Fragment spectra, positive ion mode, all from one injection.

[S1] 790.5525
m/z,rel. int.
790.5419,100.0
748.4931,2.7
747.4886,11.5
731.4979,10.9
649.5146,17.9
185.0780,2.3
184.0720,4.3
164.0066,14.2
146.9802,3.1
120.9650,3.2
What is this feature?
Ion formula probably C38H80NO15+. The call may need more than this one scan.

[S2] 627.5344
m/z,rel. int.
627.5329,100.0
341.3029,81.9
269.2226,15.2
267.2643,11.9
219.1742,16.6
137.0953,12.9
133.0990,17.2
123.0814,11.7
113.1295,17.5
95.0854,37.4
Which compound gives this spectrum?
Ion formula probably C41H71O4+.

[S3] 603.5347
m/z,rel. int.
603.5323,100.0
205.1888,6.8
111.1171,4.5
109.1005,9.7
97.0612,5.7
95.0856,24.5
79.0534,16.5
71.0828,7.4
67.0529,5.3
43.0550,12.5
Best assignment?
Ion formula probably C39H71O4+.
Peak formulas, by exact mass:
43.0550 C3H7+
79.0534 C6H7+
95.0856 C7H11+
109.1005 C8H13+
111.1171 C8H15+
603.5323 C39H71O4+ precursor

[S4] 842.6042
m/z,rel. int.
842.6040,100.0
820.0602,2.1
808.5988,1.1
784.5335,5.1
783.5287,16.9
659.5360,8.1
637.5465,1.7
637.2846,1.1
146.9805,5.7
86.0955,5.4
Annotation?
C48H86NNaO7P+; most likely C48H86NO7P as [M+Na]+. No structure assigned.
Peak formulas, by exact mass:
86.0955 C5H12N+
783.5287 C45H77NaO7P+
842.6040 C48H86NNaO7P+ precursor

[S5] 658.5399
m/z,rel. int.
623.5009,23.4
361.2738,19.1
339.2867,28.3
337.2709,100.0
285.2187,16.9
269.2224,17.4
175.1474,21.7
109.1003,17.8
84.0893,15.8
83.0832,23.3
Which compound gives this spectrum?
The ion is C41H72NO5+.

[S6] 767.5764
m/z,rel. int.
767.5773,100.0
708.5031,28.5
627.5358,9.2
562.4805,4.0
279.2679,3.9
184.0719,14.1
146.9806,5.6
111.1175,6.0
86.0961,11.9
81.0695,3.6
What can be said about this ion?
Precursor loses C3H9N to 708.5031. Small ions: 86.0961 C5H12N+, 81.0695 C6H9+.

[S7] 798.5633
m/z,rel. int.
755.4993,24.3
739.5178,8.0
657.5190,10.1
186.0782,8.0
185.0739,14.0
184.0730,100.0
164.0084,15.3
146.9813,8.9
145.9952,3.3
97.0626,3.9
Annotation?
C44H81NO9P+; most likely C44H80NO9P as [M+H]+. No structure assigned.
Peak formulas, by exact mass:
184.0730 C5H15NO4P+
657.5190 C38H74O6P+

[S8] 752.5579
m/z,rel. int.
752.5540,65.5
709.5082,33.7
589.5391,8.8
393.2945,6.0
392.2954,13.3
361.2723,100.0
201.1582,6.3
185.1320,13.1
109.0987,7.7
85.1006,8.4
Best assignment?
C43H79NO7P+; most likely C43H78NO7P as [M+H]+. No structure assigned.
Peak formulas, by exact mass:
85.1006 C6H13+
185.1320 C14H17+
361.2723 C23H37O3+
392.2954 C27H38NO+
752.5540 C43H79NO7P+ precursor

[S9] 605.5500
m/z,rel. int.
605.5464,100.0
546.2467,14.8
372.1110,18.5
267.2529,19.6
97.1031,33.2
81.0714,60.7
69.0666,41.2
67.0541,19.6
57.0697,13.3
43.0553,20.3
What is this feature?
Ion formula probably C39H73O4+. Some main peaks are unassigned, so the spectrum may be mixed.

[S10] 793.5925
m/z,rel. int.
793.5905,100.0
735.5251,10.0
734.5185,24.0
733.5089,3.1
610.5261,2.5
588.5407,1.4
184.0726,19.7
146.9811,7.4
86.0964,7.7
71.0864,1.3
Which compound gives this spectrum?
Precursor loses C3H9N to 734.5185. Small ions: 86.0964 C5H12N+.

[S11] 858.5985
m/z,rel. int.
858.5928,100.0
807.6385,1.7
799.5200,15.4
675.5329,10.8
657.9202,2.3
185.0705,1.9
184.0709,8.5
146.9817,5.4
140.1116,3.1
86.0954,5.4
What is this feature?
The ion is C48H86NNaO8P+. Likely class: Glycerophospholipids.
Peak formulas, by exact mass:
86.0954 C5H12N+
146.9817 C2H5NaO4P+
858.5928 C48H86NNaO8P+ precursor

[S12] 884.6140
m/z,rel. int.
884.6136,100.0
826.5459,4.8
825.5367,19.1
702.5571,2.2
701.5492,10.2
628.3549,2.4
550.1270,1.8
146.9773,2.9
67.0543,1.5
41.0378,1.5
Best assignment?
Ion formula probably C50H88NNaO8P+.

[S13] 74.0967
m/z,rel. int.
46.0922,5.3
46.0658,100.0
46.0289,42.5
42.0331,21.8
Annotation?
Ion formula probably C4H12N+.
Peak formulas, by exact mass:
46.0658 C2H8N+

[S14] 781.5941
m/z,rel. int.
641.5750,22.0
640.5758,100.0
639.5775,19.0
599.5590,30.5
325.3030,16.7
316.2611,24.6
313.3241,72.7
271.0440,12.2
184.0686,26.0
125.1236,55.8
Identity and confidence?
Precursor loses C2H8NO4P to 640.5758.

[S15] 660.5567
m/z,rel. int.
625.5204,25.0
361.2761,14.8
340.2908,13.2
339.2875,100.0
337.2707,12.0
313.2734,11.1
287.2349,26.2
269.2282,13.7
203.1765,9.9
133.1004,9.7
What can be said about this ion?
The ion is C41H74NO5+.

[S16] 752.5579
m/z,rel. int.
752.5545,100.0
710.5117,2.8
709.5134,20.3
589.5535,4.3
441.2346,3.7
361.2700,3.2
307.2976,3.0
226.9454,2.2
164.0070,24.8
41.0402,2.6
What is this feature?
Ion formula probably C43H79NO7P+. The call may need more than this one scan.

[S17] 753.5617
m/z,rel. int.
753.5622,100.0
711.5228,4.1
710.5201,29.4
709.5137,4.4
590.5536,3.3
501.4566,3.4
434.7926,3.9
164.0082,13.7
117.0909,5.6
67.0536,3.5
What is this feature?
Small ions: 117.0909 C6H13O2+, 67.0536 C5H7+.

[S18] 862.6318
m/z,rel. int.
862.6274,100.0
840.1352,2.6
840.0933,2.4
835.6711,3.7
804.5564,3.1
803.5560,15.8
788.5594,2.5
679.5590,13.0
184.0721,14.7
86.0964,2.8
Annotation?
C50H89NO8P+; most likely C50H88NO8P as [M+H]+. No structure assigned.

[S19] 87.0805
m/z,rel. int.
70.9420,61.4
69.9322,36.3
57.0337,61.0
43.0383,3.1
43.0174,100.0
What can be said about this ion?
C5H11O+; most likely C5H10O as [M+H]+. No structure assigned.
Peak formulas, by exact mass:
43.0174 C2H3O+
57.0337 C3H5O+
Candidates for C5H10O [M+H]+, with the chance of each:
3-Pentanone, CCC(=O)CC: 32%
Methyl isopropyl ketone, CC(=O)C(C)C: 4%
Isovaleraldehyde, CC(C)CC=O: 4%
not listed: 60%

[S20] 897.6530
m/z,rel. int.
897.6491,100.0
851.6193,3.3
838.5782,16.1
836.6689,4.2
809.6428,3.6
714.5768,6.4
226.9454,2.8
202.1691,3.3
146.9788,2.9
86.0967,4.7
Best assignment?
Precursor loses C3H9N to 838.5782. Small ions: 86.0967 C5H12N+.

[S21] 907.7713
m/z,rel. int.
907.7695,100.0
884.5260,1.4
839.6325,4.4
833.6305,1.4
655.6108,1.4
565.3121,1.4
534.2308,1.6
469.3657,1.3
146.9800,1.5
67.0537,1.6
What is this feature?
Small ions: 67.0537 C5H7+.

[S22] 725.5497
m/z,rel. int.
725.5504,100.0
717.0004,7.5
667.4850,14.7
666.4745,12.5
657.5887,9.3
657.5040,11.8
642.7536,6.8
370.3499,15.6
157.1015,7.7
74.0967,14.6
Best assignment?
Precursor loses C3H9N to 666.4745. Small ions: 74.0967 C4H12N+.

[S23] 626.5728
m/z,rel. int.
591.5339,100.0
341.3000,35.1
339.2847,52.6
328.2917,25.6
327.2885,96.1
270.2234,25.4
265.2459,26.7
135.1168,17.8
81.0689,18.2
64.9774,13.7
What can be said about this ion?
Ion formula probably C38H76NO5+.
Peak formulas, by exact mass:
81.0689 C6H9+
135.1168 C10H15+
327.2885 C20H39O3+
591.5339 C38H71O4+

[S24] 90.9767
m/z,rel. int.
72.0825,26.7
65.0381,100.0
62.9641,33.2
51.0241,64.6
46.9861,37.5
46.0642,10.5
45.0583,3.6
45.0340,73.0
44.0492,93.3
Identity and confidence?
Precursor loses CO2 to 46.9861.

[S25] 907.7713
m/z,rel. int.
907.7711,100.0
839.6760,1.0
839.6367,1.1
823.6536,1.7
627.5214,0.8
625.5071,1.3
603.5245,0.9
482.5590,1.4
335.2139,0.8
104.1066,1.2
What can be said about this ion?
The ion is C57H104NaO6+. This ion alone may not settle the call.

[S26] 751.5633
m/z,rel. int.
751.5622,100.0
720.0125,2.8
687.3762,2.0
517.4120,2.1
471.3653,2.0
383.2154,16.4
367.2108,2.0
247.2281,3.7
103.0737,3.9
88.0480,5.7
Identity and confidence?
No annotation.

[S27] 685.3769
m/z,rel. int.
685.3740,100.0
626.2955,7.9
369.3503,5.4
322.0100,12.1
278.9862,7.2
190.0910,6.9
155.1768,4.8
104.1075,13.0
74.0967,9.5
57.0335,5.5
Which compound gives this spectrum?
Small ions: 74.0967 C4H12N+, 57.0335 C3H5O+.

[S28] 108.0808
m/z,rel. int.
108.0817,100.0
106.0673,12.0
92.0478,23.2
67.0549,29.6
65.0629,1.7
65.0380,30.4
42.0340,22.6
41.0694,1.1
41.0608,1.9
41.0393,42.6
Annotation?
Ion formula probably C7H10N+. The call may need more than this one scan.
Peak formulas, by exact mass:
41.0393 C3H5+
42.0340 C2H4N+
65.0380 C5H5+
67.0549 C5H7+
108.0817 C7H10N+ precursor

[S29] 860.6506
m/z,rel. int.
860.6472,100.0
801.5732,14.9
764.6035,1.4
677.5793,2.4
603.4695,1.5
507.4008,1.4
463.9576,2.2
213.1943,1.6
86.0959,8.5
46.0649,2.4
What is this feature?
Ion formula probably C49H92NNaO7P+.

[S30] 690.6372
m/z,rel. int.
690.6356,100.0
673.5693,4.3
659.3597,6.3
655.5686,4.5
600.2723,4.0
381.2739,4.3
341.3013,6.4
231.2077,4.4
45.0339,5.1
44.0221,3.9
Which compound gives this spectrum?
Unassigned.

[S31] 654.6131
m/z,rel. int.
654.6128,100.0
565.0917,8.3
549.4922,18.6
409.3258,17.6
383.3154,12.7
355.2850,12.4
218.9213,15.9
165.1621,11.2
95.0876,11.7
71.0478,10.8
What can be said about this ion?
Not annotated.

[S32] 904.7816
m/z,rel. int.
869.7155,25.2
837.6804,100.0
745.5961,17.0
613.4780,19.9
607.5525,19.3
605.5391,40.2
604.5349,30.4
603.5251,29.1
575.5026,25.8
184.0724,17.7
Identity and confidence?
Unknown.

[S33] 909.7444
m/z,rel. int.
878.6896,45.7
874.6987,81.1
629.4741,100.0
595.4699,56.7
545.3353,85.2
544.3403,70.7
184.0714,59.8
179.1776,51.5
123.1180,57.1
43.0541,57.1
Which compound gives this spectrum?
Small ions: 43.0541 C3H7+.

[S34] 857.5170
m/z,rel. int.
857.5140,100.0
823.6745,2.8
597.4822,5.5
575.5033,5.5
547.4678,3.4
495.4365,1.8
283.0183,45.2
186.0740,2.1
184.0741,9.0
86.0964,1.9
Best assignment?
C43H79NaO13P+; most likely C43H79O13P as [M+Na]+. No structure assigned.
Peak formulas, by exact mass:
283.0183 C6H13NaO9P+
495.4365 C29H60NaO4+
547.4678 C33H64NaO4+
575.5033 C37H67O4+
857.5140 C43H79NaO13P+ precursor

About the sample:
Sample origin: Homo sapiens
MS platform: 6545 Q-TOF LC/MS
Title: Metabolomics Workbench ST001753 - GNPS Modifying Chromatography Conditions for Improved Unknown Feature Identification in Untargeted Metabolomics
